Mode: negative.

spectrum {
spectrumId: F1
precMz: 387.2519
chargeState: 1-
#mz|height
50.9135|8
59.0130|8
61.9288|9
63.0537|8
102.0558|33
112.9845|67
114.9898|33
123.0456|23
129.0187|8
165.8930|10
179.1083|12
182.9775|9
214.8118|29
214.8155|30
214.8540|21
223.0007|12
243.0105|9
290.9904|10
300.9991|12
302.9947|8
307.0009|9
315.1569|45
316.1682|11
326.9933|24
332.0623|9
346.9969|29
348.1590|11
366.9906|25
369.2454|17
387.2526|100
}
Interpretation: Unassigned. The spectrum may be mixed. Observed at 7.4 min. Collision energy 40.

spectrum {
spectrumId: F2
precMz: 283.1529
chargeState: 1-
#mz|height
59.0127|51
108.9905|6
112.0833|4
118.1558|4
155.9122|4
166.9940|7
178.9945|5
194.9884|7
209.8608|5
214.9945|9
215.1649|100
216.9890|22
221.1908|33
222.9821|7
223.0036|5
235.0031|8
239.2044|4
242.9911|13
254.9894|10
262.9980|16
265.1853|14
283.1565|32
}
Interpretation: Ion formula probably C13H24NaO5-. Another ion of the same compound would help confirm this. The spectrum may be mixed. Observed at 7.4 min. Collision energy 40.

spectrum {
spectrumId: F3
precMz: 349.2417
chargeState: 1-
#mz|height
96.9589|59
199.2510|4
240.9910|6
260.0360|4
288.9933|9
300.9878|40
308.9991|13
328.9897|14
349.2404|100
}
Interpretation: Composition C18H37O4S-; not identified further. This scan alone may not settle the call. The spectrum may be mixed. Observed at 7.4 min. Collision energy 40.

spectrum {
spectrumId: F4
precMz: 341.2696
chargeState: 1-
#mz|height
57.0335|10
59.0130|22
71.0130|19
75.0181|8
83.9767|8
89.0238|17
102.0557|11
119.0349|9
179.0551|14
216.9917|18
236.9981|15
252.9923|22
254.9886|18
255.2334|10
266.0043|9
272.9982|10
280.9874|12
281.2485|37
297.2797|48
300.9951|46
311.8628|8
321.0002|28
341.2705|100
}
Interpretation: Unassigned. The spectrum may be mixed. Observed at 7.4 min. Collision energy 40.

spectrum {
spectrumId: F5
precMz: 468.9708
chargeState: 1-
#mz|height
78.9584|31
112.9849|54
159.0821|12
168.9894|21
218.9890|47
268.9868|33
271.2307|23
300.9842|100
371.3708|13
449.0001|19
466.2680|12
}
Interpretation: Likely inorganic or metal-containing ion. (p = 0.80) The spectrum may be mixed. Observed at 7.4 min. Collision energy 40.

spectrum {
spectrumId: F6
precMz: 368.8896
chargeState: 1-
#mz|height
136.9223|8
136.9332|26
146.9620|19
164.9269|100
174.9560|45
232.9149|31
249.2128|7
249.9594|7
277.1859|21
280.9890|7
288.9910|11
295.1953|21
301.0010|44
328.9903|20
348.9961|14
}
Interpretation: Likely inorganic or metal-containing ion. This scan alone may not settle the call. (p = 0.78) The spectrum may be mixed. Observed at 7.4 min. Collision energy 40.

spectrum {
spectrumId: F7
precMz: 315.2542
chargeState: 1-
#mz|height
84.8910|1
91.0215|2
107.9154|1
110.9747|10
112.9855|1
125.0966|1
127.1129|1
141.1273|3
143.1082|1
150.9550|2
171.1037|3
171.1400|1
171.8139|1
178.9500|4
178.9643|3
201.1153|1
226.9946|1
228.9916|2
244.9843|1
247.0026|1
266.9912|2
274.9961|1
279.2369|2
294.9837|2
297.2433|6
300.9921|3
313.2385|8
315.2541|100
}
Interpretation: Not annotated. Observed at 7.4 min. Collision energy 40.

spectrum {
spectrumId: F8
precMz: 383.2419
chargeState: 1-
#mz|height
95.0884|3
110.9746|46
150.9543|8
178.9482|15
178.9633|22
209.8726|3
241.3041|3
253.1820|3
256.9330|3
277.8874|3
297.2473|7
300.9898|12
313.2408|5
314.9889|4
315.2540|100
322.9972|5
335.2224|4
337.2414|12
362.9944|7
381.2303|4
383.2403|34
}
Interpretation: Composition C19H36NaO6-; not identified further. Another ion of the same compound would help confirm this. The spectrum may be mixed. Observed at 7.4 min. Collision energy 40.

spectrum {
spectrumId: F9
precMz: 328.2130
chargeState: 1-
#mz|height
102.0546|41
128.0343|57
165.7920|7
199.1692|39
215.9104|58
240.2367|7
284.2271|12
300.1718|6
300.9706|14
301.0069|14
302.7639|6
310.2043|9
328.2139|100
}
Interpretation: Neutral losses: C5H7NO3 to 199.1692. Observed at 7.4 min. Collision energy 40.

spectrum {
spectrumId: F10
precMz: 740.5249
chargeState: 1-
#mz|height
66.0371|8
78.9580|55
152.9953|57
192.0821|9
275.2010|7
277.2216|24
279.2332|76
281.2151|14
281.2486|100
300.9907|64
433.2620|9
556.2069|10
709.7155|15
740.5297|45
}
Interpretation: Ion formula probably C41H75NO8P-. Observed at 7.4 min. Collision energy 40.

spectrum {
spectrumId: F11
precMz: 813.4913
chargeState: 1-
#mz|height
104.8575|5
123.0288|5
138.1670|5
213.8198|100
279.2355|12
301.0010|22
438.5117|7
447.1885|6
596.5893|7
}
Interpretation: Ion formula probably C43H74O12P-. Another ion of the same compound would help confirm this. Some main peaks are unassigned, so the spectrum may be mixed. Observed at 7.4 min. Collision energy 40.

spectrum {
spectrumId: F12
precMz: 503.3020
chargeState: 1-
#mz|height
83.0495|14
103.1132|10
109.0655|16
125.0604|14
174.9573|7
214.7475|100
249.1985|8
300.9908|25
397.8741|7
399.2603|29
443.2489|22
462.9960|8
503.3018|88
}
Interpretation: No confident match or formula. Observed at 7.4 min. Collision energy 40.

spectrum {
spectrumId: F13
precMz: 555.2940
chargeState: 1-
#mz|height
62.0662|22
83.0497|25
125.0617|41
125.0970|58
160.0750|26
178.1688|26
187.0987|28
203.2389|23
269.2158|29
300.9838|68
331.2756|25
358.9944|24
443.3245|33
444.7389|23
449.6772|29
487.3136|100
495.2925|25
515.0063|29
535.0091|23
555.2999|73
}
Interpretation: Not annotated. The spectrum may be mixed. Observed at 7.4 min. Collision energy 40.

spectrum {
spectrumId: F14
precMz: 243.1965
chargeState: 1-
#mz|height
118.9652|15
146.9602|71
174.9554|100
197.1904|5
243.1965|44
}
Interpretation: Likely inorganic or metal-containing ion. (p = 0.80) The spectrum may be mixed. Observed at 7.4 min. Collision energy 40.

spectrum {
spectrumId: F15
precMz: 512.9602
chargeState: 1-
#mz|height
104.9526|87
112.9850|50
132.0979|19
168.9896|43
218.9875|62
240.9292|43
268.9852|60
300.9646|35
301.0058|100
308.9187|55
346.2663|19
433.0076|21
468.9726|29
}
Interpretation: Likely inorganic or metal-containing ion. (p = 0.80). Observed at 7.4 min. Collision energy 40.

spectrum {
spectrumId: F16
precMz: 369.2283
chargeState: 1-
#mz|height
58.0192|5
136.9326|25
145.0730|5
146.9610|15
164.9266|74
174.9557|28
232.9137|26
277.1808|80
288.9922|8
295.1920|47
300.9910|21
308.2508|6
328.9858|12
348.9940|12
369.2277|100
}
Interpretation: Ion formula probably C20H33O6-. Another ion of the same compound would help confirm this. The spectrum may be mixed. Observed at 7.4 min. Collision energy 40.

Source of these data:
Source: Triticum aestivum
MS platform: Thermo Q Exactive HF-X Orbitrap
Preparation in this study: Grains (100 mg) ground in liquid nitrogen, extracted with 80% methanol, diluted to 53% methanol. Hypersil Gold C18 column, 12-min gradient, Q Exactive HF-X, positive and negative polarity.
Strain: Zhengmai 7698
Material: grain
Extract: 80% methanol
Method: negative polarity, C18
Sample: sample source: wheat grains
Study: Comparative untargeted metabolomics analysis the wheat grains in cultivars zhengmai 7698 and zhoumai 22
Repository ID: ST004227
